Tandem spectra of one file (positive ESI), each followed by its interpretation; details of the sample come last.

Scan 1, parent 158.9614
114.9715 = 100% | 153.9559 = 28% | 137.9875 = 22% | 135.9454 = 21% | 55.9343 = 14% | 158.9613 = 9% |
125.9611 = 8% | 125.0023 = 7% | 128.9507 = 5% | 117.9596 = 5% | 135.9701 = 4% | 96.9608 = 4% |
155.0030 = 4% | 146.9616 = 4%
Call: Likely inorganic or metal-containing ion. (p = 0.80). Elutes at 6.3 min.

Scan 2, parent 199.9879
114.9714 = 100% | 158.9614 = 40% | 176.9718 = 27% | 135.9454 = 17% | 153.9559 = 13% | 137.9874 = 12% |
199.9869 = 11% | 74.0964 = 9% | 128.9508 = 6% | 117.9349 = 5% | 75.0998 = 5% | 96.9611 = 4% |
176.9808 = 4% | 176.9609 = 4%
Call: Likely inorganic or metal-containing ion. (p = 0.80). Elutes at 6.3 min.

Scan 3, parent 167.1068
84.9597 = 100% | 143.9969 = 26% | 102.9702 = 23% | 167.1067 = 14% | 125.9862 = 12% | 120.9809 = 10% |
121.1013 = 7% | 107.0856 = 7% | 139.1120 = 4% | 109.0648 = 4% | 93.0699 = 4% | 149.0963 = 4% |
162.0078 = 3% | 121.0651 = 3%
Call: Tentative composition C10H15O2+. Some main peaks are unassigned, so the spectrum may be mixed. Elutes at 6.3 min.

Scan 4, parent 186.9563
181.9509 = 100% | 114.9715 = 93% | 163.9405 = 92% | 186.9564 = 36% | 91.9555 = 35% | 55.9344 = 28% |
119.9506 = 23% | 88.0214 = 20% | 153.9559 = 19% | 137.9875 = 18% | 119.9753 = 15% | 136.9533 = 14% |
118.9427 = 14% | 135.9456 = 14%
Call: Likely inorganic or metal-containing ion. (p = 0.80). Elutes at 6.4 min.

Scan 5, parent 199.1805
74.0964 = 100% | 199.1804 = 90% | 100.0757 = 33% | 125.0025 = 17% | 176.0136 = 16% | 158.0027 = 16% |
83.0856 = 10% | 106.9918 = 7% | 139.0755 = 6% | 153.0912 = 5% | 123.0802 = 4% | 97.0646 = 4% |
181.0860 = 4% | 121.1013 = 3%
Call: [M+H]+ of C11H22N2O; a weak lead is 3-cyclohexyl-1,1-diethylurea, CCN(CC)C(=O)NC1CCCCC1 or something close to it. Class: Organic carbonic acids and derivatives. (p = 0.50). Elutes at 6.3 min.
Candidates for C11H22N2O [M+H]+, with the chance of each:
- 3-cyclohexyl-1,1-diethylurea, CCN(CC)C(=O)NC1CCCCC1 (47%)
- not listed (53%)

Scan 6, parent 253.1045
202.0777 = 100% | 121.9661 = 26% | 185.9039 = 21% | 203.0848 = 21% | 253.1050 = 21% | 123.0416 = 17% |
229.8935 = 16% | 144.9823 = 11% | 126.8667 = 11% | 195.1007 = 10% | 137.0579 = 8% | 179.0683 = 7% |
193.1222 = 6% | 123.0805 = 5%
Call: Tentative composition C11H18NaO5+. The call may need more than this one scan. Some main peaks are unassigned, so the spectrum may be mixed. Elutes at 6.4 min.

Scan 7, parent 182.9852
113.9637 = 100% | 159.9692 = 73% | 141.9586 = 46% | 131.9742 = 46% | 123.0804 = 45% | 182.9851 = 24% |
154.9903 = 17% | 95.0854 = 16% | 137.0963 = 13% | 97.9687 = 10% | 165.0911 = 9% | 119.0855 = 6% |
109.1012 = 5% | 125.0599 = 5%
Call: Losses from the precursor: CO to 154.9903. Elutes at 6.4 min.

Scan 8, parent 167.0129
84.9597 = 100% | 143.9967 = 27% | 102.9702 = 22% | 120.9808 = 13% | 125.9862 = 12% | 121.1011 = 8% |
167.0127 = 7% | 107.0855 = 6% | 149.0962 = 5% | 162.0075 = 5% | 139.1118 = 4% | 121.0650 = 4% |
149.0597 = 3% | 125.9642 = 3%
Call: Likely inorganic or metal-containing ion. (p = 0.80). Elutes at 6.3 min.

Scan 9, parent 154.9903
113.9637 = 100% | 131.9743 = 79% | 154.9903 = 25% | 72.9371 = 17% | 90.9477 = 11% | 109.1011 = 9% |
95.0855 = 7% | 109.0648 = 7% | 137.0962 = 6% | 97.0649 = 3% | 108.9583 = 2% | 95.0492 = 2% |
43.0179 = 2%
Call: Likely iron adduct ion: FeC4H7N2O+. (p = 0.92). Elutes at 6.4 min.

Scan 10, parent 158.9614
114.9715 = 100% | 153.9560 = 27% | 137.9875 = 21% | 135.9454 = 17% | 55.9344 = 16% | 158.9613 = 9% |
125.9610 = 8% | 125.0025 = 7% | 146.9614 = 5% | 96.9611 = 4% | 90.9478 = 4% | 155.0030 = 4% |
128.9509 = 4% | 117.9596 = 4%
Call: Likely inorganic or metal-containing ion. (p = 0.80). Elutes at 6.4 min.

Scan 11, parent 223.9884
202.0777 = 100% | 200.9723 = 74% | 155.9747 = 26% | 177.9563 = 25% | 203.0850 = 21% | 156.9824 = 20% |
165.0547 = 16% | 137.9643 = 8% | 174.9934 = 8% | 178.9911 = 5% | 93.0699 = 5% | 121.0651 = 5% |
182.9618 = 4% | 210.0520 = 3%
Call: Likely metal adduct ion. (p = 0.80). Elutes at 6.4 min.

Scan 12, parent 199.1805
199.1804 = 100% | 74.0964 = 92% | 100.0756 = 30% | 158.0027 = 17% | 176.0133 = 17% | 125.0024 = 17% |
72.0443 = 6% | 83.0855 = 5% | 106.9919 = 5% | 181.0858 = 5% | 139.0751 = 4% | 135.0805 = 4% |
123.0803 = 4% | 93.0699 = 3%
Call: [M+H]+ of C11H22N2O; a weak lead is 3-cyclohexyl-1,1-diethylurea, CCN(CC)C(=O)NC1CCCCC1 or something close to it. Class: Organic carbonic acids and derivatives. (p = 0.50). Elutes at 6.4 min.
Candidates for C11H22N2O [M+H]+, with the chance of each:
- 3-cyclohexyl-1,1-diethylurea, CCN(CC)C(=O)NC1CCCCC1 (47%)
- not listed (53%)

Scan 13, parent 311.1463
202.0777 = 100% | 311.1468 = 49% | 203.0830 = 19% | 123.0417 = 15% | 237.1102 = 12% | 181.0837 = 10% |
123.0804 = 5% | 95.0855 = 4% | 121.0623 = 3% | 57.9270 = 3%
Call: Tentative composition C14H24NaO6+. The call may need more than this one scan. Some main peaks are unassigned, so the spectrum may be mixed. Elutes at 6.4 min.

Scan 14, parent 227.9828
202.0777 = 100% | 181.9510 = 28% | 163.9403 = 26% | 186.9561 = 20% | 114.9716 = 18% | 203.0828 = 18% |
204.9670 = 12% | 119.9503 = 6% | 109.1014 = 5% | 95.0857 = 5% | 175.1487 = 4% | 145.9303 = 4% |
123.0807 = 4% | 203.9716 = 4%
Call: Likely inorganic or metal-containing ion. (p = 0.80). Elutes at 6.3 min.

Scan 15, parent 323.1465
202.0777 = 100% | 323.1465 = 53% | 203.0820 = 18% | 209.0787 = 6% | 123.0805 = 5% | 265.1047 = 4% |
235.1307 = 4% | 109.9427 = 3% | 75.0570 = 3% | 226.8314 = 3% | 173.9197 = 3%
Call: Tentative composition C15H24NaO6+. The call may need more than this one scan. Some main peaks are unassigned, so the spectrum may be mixed. Elutes at 6.4 min.

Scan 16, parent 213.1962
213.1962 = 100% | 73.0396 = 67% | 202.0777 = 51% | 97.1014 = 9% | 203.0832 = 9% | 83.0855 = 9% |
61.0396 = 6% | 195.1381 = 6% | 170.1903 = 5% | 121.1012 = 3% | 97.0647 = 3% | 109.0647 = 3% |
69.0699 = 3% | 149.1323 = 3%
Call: Likely formula C12H24N2O ([M+H]+, ion C12H25N2O+). (p = 0.83). Elutes at 6.5 min.
Candidates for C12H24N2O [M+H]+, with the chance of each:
- 4,4-ditert-butyl-1,3-diazinan-2-one, CC(C)(C)C1(C(C)(C)C)CCNC(=O)N1 (5%)
- 4-ethyl-4-(3-methylpentyl)-1,3-diazinan-2-one, CCC(C)CCC1(CC)CCNC(=O)N1 (4%)
- 5,5-bis(2-methylpropyl)-1,3-diazinan-2-one, CC(C)CC1(CC(C)C)CNC(=O)NC1 (3%)
- not listed (88%)

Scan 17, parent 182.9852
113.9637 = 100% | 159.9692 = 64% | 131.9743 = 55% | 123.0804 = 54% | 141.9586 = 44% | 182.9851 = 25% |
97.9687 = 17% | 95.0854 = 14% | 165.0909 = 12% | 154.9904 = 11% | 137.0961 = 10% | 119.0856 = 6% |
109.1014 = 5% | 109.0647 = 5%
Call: Losses from the precursor: CO to 154.9904. Elutes at 6.3 min.

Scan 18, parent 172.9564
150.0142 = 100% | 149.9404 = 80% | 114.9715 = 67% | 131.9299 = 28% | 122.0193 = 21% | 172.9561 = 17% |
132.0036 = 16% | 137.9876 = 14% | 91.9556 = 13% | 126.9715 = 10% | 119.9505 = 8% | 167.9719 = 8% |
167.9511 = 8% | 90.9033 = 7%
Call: Likely inorganic or metal-containing ion. (p = 0.80). Elutes at 6.4 min.

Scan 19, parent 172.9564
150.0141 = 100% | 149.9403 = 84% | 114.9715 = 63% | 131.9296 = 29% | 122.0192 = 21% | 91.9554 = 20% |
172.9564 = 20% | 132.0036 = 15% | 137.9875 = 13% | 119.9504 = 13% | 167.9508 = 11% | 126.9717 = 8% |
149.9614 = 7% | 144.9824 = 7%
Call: Likely inorganic or metal-containing ion. (p = 0.80). Elutes at 6.3 min.

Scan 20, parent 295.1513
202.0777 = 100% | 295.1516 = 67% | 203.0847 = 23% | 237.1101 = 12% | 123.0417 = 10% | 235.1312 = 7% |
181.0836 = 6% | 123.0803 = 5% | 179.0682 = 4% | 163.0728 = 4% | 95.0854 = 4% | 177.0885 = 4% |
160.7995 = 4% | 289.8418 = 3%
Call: Tentative composition C14H24NaO5+. The call may need more than this one scan. Some main peaks are unassigned, so the spectrum may be mixed. Elutes at 6.3 min.

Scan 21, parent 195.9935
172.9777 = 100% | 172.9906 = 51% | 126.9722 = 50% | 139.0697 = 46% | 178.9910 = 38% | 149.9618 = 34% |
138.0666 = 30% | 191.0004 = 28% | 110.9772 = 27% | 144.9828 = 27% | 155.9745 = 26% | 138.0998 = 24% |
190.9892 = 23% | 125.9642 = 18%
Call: Likely inorganic or metal-containing ion. (p = 0.80). Elutes at 6.3 min.

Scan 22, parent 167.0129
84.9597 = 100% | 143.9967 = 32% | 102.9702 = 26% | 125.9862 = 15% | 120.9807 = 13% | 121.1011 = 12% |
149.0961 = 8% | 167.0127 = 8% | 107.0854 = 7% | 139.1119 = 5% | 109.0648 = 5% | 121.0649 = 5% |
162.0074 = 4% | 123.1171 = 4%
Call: Likely inorganic or metal-containing ion. (p = 0.80). Elutes at 6.4 min.

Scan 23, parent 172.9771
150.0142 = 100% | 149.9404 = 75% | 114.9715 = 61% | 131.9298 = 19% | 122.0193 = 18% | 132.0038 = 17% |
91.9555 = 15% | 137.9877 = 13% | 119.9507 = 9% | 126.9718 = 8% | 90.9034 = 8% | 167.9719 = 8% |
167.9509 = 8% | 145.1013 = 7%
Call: Likely inorganic or metal-containing ion. (p = 0.80). Elutes at 6.3 min.

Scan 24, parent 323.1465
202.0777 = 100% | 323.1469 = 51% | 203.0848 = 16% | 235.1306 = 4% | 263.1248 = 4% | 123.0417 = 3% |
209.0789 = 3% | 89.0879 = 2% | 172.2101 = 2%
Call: Tentative composition C15H24NaO6+. The call may need more than this one scan. Some main peaks are unassigned, so the spectrum may be mixed. Elutes at 6.3 min.

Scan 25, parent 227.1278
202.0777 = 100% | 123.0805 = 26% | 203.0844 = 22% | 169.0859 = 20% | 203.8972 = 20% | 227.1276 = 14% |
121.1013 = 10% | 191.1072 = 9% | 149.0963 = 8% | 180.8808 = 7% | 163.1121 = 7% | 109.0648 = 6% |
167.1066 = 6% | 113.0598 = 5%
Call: Likely formula C12H18O4 ([M+H]+, ion C12H19O4+). Some main peaks are unassigned, so the spectrum may be mixed. Elutes at 6.4 min.

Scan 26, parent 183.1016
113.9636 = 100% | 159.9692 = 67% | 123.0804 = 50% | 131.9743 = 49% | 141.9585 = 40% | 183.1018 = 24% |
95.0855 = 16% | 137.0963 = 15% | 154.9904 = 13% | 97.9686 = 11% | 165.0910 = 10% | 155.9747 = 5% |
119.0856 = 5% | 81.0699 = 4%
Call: Losses from the precursor: H2O to 165.0910, CH2O2 to 137.0963. Composition C10H15O3+; not identified further. This scan alone may not settle the call. Some main peaks are unassigned, so the spectrum may be mixed. Elutes at 6.3 min.

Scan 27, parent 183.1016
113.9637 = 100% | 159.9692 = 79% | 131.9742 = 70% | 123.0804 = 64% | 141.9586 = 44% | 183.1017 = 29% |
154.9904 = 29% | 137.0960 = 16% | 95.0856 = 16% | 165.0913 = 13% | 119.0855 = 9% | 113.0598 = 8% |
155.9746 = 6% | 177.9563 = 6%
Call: Losses from the precursor: H2O to 165.0913, CH2O2 to 137.0960. Composition C10H15O3+; not identified further. This scan alone may not settle the call. Some main peaks are unassigned, so the spectrum may be mixed. Elutes at 6.4 min.

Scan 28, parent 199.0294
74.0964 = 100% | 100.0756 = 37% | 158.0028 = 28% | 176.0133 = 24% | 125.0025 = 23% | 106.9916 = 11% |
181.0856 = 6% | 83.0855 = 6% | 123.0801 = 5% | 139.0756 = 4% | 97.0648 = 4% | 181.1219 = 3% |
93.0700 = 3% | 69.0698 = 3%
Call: Unknown. Elutes at 6.3 min.

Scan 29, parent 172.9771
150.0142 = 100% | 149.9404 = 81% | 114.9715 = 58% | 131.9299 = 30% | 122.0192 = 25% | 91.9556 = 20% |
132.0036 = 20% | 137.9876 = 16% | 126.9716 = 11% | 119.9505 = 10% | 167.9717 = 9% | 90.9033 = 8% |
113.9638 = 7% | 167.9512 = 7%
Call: Likely inorganic or metal-containing ion. (p = 0.80). Elutes at 6.4 min.

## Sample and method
MS platform: Orbitrap Exploris 480
Sample: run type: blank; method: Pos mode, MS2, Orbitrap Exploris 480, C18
Title: DOM Interlab Ring Trial LCMS - Lab 26
Tags: LCMS, DOM, Algal, Interlab
